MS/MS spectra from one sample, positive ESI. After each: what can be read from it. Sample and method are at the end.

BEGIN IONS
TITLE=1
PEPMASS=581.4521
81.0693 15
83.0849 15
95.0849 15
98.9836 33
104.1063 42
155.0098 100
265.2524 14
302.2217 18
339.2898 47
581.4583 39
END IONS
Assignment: Tentative composition C36H62NaO4+. This ion alone may not settle the call. Elutes at 969 s.
Peak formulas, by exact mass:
  302.2217 = C20H30O2+•
  95.0849 = C7H11+
  83.0849 = C6H11+
  81.0693 = C6H9+

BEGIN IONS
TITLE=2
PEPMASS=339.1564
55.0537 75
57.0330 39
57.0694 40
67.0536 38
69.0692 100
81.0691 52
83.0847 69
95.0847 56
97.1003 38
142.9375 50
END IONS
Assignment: By mass alone: 97.1003 C7H13+, 95.0847 C7H11+, 83.0847 C6H11+, 81.0691 C6H9+, 69.0692 C5H9+, 67.0536 C5H7+, 57.0694 C4H9+, 57.0330 C3H5O+, 55.0537 C4H7+. No confident formula. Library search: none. Elutes at 970 s.

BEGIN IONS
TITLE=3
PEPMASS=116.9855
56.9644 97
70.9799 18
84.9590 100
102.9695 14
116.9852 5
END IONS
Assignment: Reads as inorganic or metal-containing ion. Elutes at 970 s.

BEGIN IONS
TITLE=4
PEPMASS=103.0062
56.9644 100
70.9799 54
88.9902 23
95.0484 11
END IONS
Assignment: Probably not a sample metabolite as such: calcium adduct ion, CaC2H7O2+. Elutes at 971 s.

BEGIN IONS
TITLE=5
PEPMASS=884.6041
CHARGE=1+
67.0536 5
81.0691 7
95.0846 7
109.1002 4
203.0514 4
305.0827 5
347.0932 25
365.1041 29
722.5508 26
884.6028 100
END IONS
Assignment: Ion C46H87NNaO13+, likely [M+Na]+ of C46H87NO13; structure open. Elutes at 972 s.
Peak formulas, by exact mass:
  884.6028 = C46H87NNaO13+ (precursor)
  347.0932 = C12H20NaO10+
  305.0827 = C10H18NaO9+
  203.0514 = C6H12NaO6+
  109.1002 = C8H13+
  95.0846 = C7H11+
  81.0691 = C6H9+
  67.0536 = C5H7+

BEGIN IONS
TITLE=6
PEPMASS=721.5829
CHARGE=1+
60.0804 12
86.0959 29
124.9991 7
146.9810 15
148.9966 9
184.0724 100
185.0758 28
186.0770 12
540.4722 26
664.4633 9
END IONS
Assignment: Tentative composition C39H82N2O7P+. Elutes at 972 s.
Peak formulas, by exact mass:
  540.4722 = C36H62NO2+
  184.0724 = C5H15NO4P+
  124.9991 = C2H6O4P+
  86.0959 = C5H12N+
  60.0804 = C3H10N+

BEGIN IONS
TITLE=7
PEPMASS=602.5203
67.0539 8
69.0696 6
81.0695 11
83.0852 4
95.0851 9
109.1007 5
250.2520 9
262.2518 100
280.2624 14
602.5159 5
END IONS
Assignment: By mass alone: 109.1007 C8H13+, 95.0851 C7H11+, 81.0695 C6H9+, 69.0696 C5H9+, 67.0539 C5H7+. No confident formula. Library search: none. Elutes at 972 s.

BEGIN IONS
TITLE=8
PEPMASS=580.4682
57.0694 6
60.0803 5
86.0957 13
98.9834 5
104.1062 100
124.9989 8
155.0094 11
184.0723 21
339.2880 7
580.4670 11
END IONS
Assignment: Ion C31H67NO6P+, likely [M+H]+ of C31H66NO6P; structure open. Elutes at 972 s.
Peak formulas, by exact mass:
  580.4670 = C31H67NO6P+ (precursor)
  184.0723 = C5H15NO4P+
  155.0094 = C3H8O5P+
  124.9989 = C2H6O4P+
  104.1062 = C5H14NO+
  98.9834 = H4O4P+
  86.0957 = C5H12N+
  60.0803 = C3H10N+
  57.0694 = C4H9+

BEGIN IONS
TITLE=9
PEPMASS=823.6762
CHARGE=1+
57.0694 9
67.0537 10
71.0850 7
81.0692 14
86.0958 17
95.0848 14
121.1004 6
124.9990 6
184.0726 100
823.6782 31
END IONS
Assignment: By mass alone: 121.1004 C9H13+, 95.0848 C7H11+, 86.0958 C5H12N+, 81.0692 C6H9+, 71.0850 C5H11+, 67.0537 C5H7+, 57.0694 C4H9+. No confident formula. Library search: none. Elutes at 973 s.

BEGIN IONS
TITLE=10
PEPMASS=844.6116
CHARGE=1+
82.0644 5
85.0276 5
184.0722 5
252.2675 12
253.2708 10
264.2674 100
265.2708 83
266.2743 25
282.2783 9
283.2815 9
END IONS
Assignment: Tentatively the lipid Hex2Cer 34:1;O2 (C46H87NO13, [M+H-H2O]+). Elutes at 974 s.
Peak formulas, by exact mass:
  282.2783 = C18H36NO+
  264.2674 = C18H34N+
  252.2675 = C17H34N+
  85.0276 = C4H5O2+
  82.0644 = C5H8N+

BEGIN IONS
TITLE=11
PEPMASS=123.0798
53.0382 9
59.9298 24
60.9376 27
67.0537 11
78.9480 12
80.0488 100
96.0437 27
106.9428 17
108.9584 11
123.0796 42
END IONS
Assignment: Tentative composition C8H11O+. May be an in-source fragment. Some main peaks are unassigned, so the spectrum may be mixed. Elutes at 974 s.

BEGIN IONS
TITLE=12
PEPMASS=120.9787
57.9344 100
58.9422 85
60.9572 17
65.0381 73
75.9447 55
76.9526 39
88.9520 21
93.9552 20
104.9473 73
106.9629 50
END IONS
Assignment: Reads as inorganic or metal-containing ion. Elutes at 975 s.

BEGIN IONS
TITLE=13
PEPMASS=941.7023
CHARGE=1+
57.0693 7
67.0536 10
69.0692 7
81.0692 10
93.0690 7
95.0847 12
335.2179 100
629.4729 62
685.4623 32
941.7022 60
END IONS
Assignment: Tentative composition C55H98NaO10+. Elutes at 975 s.
Peak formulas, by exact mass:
  941.7022 = C55H98NaO10+ (precursor)
  685.4623 = C39H66NaO8+
  335.2179 = C18H32NaO4+
  95.0847 = C7H11+
  93.0690 = C7H9+
  81.0692 = C6H9+
  69.0692 = C5H9+
  67.0536 = C5H7+
  57.0693 = C4H9+

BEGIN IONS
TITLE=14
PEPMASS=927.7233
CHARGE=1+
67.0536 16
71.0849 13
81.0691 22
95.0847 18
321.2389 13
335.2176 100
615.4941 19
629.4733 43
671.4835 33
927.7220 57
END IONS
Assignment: Tentative composition C55H100NaO9+. Elutes at 975 s.
Peak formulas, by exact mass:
  927.7220 = C55H100NaO9+ (precursor)
  671.4835 = C39H68NaO7+
  629.4733 = C39H65O6+
  615.4941 = C39H67O5+
  335.2176 = C18H32NaO4+
  321.2389 = C18H34NaO3+
  95.0847 = C7H11+
  81.0691 = C6H9+
  71.0849 = C5H11+
  67.0536 = C5H7+

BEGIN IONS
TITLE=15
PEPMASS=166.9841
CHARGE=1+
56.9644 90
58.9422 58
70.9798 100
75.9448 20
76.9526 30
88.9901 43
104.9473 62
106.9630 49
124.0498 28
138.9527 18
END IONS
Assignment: Reads as inorganic or metal-containing ion. Elutes at 976 s.

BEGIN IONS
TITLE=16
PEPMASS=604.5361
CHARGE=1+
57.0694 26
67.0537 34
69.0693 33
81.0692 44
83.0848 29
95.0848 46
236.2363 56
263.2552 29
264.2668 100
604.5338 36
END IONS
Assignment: By mass alone: 95.0848 C7H11+, 83.0848 C6H11+, 81.0692 C6H9+, 69.0693 C5H9+, 67.0537 C5H7+, 57.0694 C4H9+. No confident formula. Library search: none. Elutes at 976 s.

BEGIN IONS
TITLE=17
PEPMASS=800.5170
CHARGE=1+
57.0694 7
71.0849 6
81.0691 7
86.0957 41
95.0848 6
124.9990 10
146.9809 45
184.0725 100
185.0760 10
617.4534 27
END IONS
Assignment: Tentative composition C44H76NNaO8P+. Likely class: Glycerophospholipids. Elutes at 977 s.
Peak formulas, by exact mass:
  617.4534 = C41H61O4+
  146.9809 = C2H5NaO4P+
  95.0848 = C7H11+
  86.0957 = C5H12N+
  81.0691 = C6H9+
  71.0849 = C5H11+
  57.0694 = C4H9+

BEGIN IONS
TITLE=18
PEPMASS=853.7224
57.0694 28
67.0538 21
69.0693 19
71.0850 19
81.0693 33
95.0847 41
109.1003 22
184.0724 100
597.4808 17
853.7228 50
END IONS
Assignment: By mass alone: 109.1003 C8H13+, 95.0847 C7H11+, 81.0693 C6H9+, 71.0850 C5H11+, 69.0693 C5H9+, 67.0538 C5H7+, 57.0694 C4H9+. No confident formula. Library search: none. Elutes at 978 s.

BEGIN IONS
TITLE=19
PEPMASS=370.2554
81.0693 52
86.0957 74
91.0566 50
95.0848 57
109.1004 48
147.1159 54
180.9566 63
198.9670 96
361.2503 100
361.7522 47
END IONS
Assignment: Tentative composition C20H36NO5+. Elutes at 978 s.
Peak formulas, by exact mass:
  147.1159 = C11H15+
  109.1004 = C8H13+
  95.0848 = C7H11+
  81.0693 = C6H9+

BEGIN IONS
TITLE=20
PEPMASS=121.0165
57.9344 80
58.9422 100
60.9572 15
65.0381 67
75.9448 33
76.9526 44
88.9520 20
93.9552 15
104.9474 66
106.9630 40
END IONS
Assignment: Reads as inorganic or metal-containing ion. Elutes at 979 s.

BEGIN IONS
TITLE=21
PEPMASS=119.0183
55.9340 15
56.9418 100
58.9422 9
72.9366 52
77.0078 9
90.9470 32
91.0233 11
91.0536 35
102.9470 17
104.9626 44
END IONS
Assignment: Reads as inorganic or metal-containing ion. This scan alone may not settle the call. Elutes at 979 s.

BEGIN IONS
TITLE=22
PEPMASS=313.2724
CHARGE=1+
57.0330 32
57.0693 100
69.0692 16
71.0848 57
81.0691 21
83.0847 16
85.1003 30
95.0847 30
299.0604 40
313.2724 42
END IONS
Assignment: Tentatively the lipid MG 16:0 (C19H38O4, [M+H-H2O]+). Elutes at 979 s.
Peak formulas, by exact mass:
  313.2724 = C19H37O3+ (precursor)
  95.0847 = C7H11+
  85.1003 = C6H13+
  83.0847 = C6H11+
  81.0691 = C6H9+
  71.0848 = C5H11+
  69.0692 = C5H9+
  57.0693 = C4H9+
  57.0330 = C3H5O+

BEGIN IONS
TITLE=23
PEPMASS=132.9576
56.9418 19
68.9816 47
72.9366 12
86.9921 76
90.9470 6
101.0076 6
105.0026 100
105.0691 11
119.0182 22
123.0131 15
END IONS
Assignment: Precursor loses C2H4O2 to 72.9366. No confident formula. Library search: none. Elutes at 980 s.

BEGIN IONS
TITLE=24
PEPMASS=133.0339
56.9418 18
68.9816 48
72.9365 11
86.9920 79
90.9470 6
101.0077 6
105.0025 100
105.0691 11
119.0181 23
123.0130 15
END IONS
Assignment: Probably not a sample metabolite as such: magnesium adduct ion, MgC3H9O4+. Elutes at 981 s.

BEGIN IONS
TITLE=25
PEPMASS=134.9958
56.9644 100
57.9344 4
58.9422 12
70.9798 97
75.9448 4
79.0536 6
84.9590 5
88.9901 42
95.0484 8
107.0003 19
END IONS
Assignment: Probably not a sample metabolite as such: calcium adduct ion, CaC2H7O4+. Elutes at 982 s.

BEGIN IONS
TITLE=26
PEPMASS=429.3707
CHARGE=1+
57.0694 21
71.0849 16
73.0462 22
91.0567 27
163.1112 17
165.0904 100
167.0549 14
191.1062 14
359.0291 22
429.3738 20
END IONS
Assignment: Tentative composition C29H49O2+. Elutes at 982 s.
Ranked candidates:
  Cc1c(C)c2c(c(C)c1O)C=CC(C)(CCCC(C)CCCC(C)CCCC(C)C)O2 as [M+H]+: 14%
  Cc1c(C)c2c(c(C)c1O)CCC(C)(CCCC(C)CCCC(C)CCCC(C)(C)O)O2 as [M+H-H2O]+: 9%
  other: 77%
Peak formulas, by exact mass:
  429.3738 = C29H49O2+ (precursor)
  191.1062 = C12H15O2+
  165.0904 = C10H13O2+
  163.1112 = C11H15O+
  71.0849 = C5H11+
  57.0694 = C4H9+

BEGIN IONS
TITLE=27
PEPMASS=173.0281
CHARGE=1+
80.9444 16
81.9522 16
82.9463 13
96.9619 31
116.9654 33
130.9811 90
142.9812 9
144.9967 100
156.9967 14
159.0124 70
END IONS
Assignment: Reads as inorganic or metal-containing ion. This scan alone may not settle the call. Elutes at 982 s.

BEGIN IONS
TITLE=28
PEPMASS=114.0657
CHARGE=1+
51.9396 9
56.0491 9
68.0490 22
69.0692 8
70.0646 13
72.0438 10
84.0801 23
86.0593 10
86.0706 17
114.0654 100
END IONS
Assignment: Ion C4H8N3O+, likely [M+H]+ of C4H7N3O; structure open. Elutes at 983 s.

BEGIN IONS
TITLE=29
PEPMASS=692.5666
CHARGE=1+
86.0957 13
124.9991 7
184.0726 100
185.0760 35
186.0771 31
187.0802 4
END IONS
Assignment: By mass alone: 86.0957 C5H12N+. Tentative formulas, best first: C37H79N3O6P+ (score 0.18, explains 86%). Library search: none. Elutes at 983 s.

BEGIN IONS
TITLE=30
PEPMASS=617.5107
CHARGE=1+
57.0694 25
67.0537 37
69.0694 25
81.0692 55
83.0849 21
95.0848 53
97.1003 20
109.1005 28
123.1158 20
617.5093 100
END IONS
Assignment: Tentative composition C39H69O5+. Elutes at 983 s.
Peak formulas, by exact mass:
  617.5093 = C39H69O5+ (precursor)
  123.1158 = C9H15+
  109.1005 = C8H13+
  97.1003 = C7H13+
  95.0848 = C7H11+
  83.0849 = C6H11+
  81.0692 = C6H9+
  69.0694 = C5H9+
  67.0537 = C5H7+
  57.0694 = C4H9+

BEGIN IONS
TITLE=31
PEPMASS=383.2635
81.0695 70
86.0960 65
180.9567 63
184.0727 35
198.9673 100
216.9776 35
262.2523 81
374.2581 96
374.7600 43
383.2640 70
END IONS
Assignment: By mass alone: 86.0960 C5H12N+, 81.0695 C6H9+. No confident formula. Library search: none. Elutes at 984 s.

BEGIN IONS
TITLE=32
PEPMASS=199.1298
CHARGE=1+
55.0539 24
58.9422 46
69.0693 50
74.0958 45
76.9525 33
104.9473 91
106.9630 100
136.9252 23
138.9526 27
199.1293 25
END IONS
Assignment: By mass alone: 74.0958 C4H12N+. No confident formula. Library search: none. Elutes at 985 s.

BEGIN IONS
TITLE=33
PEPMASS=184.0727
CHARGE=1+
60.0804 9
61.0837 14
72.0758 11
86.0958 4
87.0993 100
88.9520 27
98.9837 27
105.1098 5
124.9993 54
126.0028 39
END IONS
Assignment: Composition C5H15NO4P+; not identified further. May be an in-source fragment. Some main peaks are unassigned, so the spectrum may be mixed. Elutes at 985 s.

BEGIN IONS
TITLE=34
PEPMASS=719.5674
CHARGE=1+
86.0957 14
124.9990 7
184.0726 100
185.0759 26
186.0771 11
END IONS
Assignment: Ion C39H80N2O7P+, likely [M+H]+ of C39H79N2O7P; structure open. Elutes at 985 s.
Peak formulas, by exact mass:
  184.0726 = C5H15NO4P+
  124.9990 = C2H6O4P+
  86.0957 = C5H12N+

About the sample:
Sample origin: Homo sapiens
Mass spectrometer: Orbitrap Fusion Lumos
Method: C18 HSS T3, positive mode
Extract: cold ethanol protein precipitation
Material: plasma (NIST SRM 1950)
Dataset: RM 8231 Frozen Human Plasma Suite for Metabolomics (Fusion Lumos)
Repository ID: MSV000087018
